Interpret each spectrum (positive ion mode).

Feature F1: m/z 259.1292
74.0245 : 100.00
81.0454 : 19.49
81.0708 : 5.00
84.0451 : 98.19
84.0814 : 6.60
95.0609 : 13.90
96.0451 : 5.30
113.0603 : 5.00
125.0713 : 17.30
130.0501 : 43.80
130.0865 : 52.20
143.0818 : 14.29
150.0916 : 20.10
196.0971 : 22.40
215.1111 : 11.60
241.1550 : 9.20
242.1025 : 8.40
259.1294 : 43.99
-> Likely formula C11H18N2O5 ([M+H]+, ion C11H19N2O5+). Class: Carboxylic acids and derivatives. Estimated probability 0.87. CE 27.5.
Peak assignments: 259.1294 C11H19N2O5+ precursor; 242.1025 C11H16NO5+; 196.0971 C10H14NO3+; 150.0916 C9H12NO+; 143.0818 C6H11N2O2+; 130.0865 C6H12NO2+; 130.0501 C5H8NO3+; 125.0713 C6H9N2O+; 113.0603 C6H9O2+; 96.0451 C5H6NO+; 95.0609 C5H7N2+; 84.0814 C5H10N+; 84.0451 C4H6NO+; 81.0708 C6H9+; 81.0454 C4H5N2+; 74.0245 C2H4NO2+
Structure candidates for C11H18N2O5 [M+H]+, most likely first: C=C(C)CC(NC(=O)CCC(N)C(=O)O)C(=O)O (in silico): 12%; something else: 88%

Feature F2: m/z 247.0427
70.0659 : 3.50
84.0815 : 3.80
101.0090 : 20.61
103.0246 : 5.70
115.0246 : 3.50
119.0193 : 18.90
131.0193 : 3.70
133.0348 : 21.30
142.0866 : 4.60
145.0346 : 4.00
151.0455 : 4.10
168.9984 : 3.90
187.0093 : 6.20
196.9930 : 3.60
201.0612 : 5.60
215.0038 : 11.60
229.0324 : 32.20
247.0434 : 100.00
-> Mass differences fit H2O to 229.0324. CE 27.5.

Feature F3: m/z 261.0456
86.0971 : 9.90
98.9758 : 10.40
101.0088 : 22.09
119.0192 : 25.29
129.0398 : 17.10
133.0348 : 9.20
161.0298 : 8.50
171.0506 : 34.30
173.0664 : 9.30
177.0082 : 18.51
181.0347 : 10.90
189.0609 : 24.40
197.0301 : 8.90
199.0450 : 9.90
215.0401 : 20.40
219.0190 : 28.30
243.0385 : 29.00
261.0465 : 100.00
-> Mass differences fit CH2O2 to 215.0401, CH2O2 + H2O to 197.0301. CE 27.5.

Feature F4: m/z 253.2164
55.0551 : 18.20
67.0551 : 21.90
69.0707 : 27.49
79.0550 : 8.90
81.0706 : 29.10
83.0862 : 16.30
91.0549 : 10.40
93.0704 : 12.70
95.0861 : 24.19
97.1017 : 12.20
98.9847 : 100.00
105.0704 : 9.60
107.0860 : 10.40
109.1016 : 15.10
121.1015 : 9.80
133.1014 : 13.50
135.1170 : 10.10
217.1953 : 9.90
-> The ion is C16H29O2+. Estimated probability 1.00. CE 27.5.
Peak assignments: 217.1953 C16H25+; 135.1170 C10H15+; 133.1014 C10H13+; 121.1015 C9H13+; 109.1016 C8H13+; 107.0860 C8H11+; 105.0704 C8H9+; 97.1017 C7H13+; 95.0861 C7H11+; 93.0704 C7H9+; 91.0549 C7H7+; 83.0862 C6H11+; 81.0706 C6H9+; 79.0550 C6H7+; 69.0707 C5H9+; 67.0551 C5H7+; 55.0551 C4H7+

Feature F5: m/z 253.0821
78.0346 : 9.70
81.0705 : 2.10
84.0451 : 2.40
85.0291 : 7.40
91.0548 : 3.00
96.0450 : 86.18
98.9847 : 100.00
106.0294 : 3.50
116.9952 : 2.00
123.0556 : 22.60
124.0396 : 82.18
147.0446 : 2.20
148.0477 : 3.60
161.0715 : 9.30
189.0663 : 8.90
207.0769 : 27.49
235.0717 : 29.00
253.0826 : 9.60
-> The ion is C11H13N2O5+. Estimated probability 1.00. CE 27.5.
Peak assignments: 253.0826 C11H13N2O5+ precursor; 235.0717 C11H11N2O4+; 207.0769 C10H11N2O3+; 189.0663 C10H9N2O2+; 161.0715 C9H9N2O+; 124.0396 C6H6NO2+; 123.0556 C6H7N2O+; 96.0450 C5H6NO+; 85.0291 C4H5O2+; 78.0346 C5H4N+

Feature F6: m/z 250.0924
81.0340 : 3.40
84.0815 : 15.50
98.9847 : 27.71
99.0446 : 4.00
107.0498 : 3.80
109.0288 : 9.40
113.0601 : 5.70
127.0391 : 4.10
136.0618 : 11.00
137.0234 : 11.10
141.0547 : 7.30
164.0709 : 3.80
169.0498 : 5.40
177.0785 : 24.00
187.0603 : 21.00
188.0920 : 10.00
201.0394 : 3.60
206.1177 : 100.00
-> Small ions: 141.0547 C7H9O3+, 136.0618 C5H6N5+, 113.0601 C6H9O2+. CE 27.5.

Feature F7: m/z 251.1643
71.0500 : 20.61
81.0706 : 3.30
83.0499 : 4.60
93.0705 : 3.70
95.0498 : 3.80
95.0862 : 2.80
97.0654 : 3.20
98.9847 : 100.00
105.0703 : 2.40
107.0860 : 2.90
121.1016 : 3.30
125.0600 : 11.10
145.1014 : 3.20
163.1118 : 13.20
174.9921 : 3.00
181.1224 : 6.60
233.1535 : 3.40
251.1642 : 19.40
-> Likely formula C15H22O3 ([M+H]+, ion C15H23O3+). Some main peaks are unassigned, so the spectrum may be mixed. CE 27.5.

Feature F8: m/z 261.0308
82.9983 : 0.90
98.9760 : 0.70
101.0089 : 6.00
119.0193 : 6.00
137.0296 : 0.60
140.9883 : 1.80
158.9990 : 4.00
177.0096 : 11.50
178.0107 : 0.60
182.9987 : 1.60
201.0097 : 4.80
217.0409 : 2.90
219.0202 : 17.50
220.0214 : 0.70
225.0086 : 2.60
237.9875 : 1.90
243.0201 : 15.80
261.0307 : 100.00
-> Tentative formulas, best first: C10H10N2NaO3S+ 0.12. Mass differences fit H2O to 243.0201, C2H2O to 219.0202, CO2 to 217.0409, C2H4O2 to 201.0097. CE 27.5.

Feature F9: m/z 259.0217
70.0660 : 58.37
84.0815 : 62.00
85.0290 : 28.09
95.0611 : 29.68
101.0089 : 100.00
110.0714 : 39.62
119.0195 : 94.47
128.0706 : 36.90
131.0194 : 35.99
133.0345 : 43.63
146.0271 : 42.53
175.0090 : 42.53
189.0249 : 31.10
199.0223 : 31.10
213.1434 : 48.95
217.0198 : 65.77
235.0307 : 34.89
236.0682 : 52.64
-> Small ions: 110.0714 C5H8N3+, 85.0290 C4H5O2+. Commonly read as 110.0714 (histidine immonium), though other structures fit. CE 27.5.

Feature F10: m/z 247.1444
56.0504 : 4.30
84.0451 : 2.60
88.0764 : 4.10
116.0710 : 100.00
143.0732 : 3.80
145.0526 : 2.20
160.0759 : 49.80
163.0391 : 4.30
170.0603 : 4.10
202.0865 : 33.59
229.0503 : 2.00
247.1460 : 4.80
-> Best ion formula, uncertain: C14H19N2O2+. Estimated probability 0.83. CE 27.5.
Peak assignments: 247.1460 C14H19N2O2+ precursor; 202.0865 C12H12NO2+; 170.0603 C11H8NO+; 160.0759 C10H10NO+; 116.0710 C5H10NO2+; 88.0764 C4H10NO+; 56.0504 C3H6N+

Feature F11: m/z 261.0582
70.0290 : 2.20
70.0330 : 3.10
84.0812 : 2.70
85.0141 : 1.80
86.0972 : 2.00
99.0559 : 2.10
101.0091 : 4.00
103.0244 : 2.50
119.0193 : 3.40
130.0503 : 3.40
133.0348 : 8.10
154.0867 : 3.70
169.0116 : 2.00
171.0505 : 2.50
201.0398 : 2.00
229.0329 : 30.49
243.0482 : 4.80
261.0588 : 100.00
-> Best ion formula, uncertain: C8H14NaO8+. Estimated probability 0.59. CE 27.5.
Peak assignments: 261.0588 C8H14NaO8+ precursor; 243.0482 C8H12NaO7+; 229.0329 C7H10NaO7+; 201.0398 C8H9O6+; 171.0505 C4H11O7+; 169.0116 C5H6NaO5+
Structure candidates for C8H14O8 [M+Na]+, most likely first: 3-Deoxy-manno-oct-2-ulosonic acid, O=C(O)C1(O)CC(O)C(O)C(C(O)CO)O1: 14%; something else: 86%

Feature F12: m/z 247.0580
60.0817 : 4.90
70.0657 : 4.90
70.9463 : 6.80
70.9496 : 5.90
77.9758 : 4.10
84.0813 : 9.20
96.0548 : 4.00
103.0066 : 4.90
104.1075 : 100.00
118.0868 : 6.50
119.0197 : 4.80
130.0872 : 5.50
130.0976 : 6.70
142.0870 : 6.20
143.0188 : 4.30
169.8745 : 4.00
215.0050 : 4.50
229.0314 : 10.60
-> Small ions: 142.0870 C7H12NO2+, 130.0976 C5H12N3O+, 118.0868 C5H12NO2+, 84.0813 C5H10N+. CE 27.5.

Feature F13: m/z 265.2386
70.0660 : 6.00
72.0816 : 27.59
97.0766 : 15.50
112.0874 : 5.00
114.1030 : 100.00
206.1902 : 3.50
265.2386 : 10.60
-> Tentative formulas, best first: C15H29N4+ 0.66. Top candidate: [M+H]+ of C15H28N4. If C15H29N4+: peaks explained: 114.1030 C5H12N3+, 112.0874 C5H10N3+, 97.0766 C5H9N2+, 72.0816 C4H10N+, 70.0660 C4H8N+. CE 27.5.

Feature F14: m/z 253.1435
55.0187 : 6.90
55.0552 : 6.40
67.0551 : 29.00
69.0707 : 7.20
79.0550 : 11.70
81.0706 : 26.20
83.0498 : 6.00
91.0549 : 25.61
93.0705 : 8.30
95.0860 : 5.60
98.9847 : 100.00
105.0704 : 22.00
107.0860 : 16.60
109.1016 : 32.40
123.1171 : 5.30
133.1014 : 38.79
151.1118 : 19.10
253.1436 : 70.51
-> The ion is C14H21O4+. Estimated probability 0.99. CE 27.5.
Peak assignments: 253.1436 C14H21O4+ precursor; 151.1118 C10H15O+; 133.1014 C10H13+; 123.1171 C9H15+; 109.1016 C8H13+; 107.0860 C8H11+; 105.0704 C8H9+; 95.0860 C7H11+; 93.0705 C7H9+; 91.0549 C7H7+; 83.0498 C5H7O+; 81.0706 C6H9+; 79.0550 C6H7+; 69.0707 C5H9+; 67.0551 C5H7+; 55.0552 C4H7+; 55.0187 C3H3O+

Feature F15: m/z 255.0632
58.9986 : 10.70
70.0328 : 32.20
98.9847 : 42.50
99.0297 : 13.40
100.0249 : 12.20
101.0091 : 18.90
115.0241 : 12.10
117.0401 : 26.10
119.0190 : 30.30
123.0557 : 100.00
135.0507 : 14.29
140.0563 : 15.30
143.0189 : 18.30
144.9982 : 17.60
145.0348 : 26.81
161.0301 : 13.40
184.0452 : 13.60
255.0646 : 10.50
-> Small ions: 123.0557 C6H7N2O+. CE 27.5.

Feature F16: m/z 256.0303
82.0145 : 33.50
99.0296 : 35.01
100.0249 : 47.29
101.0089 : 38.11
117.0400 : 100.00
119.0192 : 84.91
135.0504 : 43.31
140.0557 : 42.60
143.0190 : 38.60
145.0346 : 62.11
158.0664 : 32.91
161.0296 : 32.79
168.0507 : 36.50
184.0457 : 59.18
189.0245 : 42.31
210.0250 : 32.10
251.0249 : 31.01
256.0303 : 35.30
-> Mass differences fit CH2O2 to 210.0250. CE 27.5.

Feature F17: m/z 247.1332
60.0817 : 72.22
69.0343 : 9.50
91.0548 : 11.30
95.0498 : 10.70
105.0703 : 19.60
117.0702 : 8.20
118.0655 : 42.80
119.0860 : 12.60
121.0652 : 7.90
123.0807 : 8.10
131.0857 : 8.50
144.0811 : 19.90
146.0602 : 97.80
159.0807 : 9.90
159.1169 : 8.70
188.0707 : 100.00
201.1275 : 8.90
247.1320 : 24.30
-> Best ion formula, uncertain: C15H19O3+. Some main peaks are unassigned, so the spectrum may be mixed. CE 27.5.

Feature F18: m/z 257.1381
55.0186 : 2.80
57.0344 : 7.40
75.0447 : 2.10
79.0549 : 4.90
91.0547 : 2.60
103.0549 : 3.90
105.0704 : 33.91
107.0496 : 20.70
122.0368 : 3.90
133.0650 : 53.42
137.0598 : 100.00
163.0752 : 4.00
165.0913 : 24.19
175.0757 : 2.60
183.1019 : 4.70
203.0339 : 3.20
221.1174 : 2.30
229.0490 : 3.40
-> Tentatively 2-[4-(3-Hydroxypropyl)-2-methoxyphenoxy]-1,3-propanediol, COc1cc(CCCO)ccc1OC(CO)CO (C13H20O5, [M+H]+). Estimated probability 0.63. CE 27.5.
Peak assignments: 183.1019 C10H15O3+; 165.0913 C10H13O2+; 163.0752 C10H11O2+; 137.0598 C8H9O2+; 133.0650 C9H9O+; 107.0496 C7H7O+; 105.0704 C8H9+; 79.0549 C6H7+; 57.0344 C3H5O+
Structure candidates for C13H20O5 [M+H]+, most likely first: 2-[4-(3-Hydroxypropyl)-2-methoxyphenoxy]-1,3-propanediol, COc1cc(CCCO)ccc1OC(CO)CO: 63%; something else: 37%

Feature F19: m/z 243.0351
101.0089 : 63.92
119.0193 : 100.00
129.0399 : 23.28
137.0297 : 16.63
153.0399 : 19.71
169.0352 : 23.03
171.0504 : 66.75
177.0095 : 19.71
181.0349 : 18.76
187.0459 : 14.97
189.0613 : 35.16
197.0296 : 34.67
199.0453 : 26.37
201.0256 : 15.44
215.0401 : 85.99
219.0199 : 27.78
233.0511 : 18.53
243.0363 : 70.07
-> Mass differences fit CO to 215.0401, CO2 to 199.0453, CH2O2 to 197.0296, C2H2O3 to 169.0352. CE 27.5.

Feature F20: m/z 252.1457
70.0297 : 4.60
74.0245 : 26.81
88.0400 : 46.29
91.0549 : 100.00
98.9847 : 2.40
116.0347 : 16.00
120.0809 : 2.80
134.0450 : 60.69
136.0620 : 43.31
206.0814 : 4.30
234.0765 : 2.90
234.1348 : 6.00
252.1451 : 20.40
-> Small ions: 136.0620 C5H6N5+. Commonly read as 136.0620 (protonated adenine), though other structures fit. CE 27.5.

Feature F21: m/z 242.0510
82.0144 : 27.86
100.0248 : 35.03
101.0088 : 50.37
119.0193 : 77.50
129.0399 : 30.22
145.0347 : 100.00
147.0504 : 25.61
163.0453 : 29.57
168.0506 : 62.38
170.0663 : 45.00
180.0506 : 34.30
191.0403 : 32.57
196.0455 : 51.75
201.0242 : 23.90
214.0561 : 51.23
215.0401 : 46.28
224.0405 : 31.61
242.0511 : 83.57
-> Mass differences fit HCN to 215.0401, CO to 214.0561, CH2O2 to 196.0455, C2H2O3 to 168.0506. CE 27.5.

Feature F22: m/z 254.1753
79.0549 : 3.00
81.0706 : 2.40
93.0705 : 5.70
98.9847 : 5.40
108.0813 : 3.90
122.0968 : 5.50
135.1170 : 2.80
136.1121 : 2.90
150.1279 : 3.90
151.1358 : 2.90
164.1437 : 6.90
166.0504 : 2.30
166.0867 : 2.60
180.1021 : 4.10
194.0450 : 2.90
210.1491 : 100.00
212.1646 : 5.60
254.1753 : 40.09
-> Best ion formula, uncertain: C14H24NO3+. Estimated probability 0.76. CE 27.5.
Peak assignments: 254.1753 C14H24NO3+ precursor; 212.1646 C12H22NO2+; 210.1491 C12H20NO2+; 180.1021 C10H14NO2+; 164.1437 C11H18N+; 122.0968 C8H12N+; 93.0705 C7H9+

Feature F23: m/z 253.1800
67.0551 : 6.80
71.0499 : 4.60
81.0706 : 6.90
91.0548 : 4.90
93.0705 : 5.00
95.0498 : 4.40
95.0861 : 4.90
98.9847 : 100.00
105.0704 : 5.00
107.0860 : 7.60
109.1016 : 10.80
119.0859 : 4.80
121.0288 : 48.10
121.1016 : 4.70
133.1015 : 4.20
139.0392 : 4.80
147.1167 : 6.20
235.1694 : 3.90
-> The ion is C15H25O3+. Some main peaks are unassigned, so the spectrum may be mixed. CE 27.5.

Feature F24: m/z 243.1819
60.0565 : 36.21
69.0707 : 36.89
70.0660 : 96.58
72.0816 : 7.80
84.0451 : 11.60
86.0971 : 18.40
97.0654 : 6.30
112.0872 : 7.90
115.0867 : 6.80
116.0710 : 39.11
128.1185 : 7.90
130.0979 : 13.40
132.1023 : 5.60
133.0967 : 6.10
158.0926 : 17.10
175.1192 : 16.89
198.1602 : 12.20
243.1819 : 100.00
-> Tentatively CC(C)=CCN=C(N)NCCCC(N)C(=O)O (C11H22N4O2, [M+H]+). Estimated probability 0.66. CE 27.5.
Peak assignments: 243.1819 C11H23N4O2+ precursor; 198.1602 C10H20N3O+; 175.1192 C6H15N4O2+; 158.0926 C6H12N3O2+; 133.0967 C5H13N2O2+; 132.1023 C6H14NO2+; 130.0979 C5H12N3O+; 128.1185 C6H14N3+; 116.0710 C5H10NO2+; 115.0867 C5H11N2O+; 112.0872 C5H10N3+; 97.0654 C6H9O+; 86.0971 C5H12N+; 84.0451 C4H6NO+; 72.0816 C4H10N+; 70.0660 C4H8N+; 69.0707 C5H9+
Structure candidates for C11H22N4O2 [M+H]+, most likely first: CC(C)=CCN=C(N)NCCCC(N)C(=O)O: 66%; something else: 34%

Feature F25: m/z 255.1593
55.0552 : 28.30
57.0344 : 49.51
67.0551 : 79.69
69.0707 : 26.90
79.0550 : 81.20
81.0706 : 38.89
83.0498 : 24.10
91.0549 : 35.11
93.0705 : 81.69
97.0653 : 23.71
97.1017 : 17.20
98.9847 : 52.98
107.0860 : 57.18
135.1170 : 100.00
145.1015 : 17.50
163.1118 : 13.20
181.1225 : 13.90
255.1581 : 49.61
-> Likely formula C14H22O4 ([M+H]+, ion C14H23O4+). Estimated probability 0.72. CE 27.5.
Peak assignments: 255.1581 C14H23O4+ precursor; 181.1225 C11H17O2+; 163.1118 C11H15O+; 145.1015 C11H13+; 135.1170 C10H15+; 107.0860 C8H11+; 97.1017 C7H13+; 97.0653 C6H9O+; 93.0705 C7H9+; 91.0549 C7H7+; 83.0498 C5H7O+; 81.0706 C6H9+; 79.0550 C6H7+; 69.0707 C5H9+; 67.0551 C5H7+; 57.0344 C3H5O+; 55.0552 C4H7+

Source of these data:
Organism listed for the study: Saraca dives
Instrument: Q Exactive
Dataset: Reference metabolome of Saraca dives, several tissues, redundant spectra removed
